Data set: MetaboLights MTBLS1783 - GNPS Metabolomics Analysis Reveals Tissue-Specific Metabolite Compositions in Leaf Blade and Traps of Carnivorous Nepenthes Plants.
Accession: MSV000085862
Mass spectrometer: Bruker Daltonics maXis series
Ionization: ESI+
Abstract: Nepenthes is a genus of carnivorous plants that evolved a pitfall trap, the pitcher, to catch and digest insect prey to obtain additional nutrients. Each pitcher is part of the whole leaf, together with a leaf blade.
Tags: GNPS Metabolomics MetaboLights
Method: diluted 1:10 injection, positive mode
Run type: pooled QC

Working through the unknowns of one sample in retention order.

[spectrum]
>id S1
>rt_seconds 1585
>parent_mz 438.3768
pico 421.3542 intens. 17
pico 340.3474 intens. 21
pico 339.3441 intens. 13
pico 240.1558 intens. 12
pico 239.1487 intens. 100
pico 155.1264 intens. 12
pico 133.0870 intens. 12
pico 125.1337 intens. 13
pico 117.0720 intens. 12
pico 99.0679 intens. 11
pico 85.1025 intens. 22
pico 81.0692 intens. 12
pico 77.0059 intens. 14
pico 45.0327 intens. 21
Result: Fragments with one fitting formula: 45.0327 C2H5O+.

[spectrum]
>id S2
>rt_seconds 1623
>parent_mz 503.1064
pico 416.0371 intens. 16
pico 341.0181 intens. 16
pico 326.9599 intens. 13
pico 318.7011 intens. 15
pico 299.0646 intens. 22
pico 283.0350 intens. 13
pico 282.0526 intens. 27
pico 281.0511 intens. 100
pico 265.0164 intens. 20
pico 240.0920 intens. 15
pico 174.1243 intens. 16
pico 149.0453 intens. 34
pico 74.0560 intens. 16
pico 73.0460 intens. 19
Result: No annotation.

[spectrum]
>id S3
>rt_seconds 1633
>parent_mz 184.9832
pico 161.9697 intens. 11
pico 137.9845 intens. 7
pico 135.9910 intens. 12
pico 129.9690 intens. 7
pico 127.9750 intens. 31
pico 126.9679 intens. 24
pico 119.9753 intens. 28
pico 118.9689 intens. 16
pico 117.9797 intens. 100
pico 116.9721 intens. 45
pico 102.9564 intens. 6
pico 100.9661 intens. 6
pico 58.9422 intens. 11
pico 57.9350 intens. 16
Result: Likely inorganic or metal-containing ion.
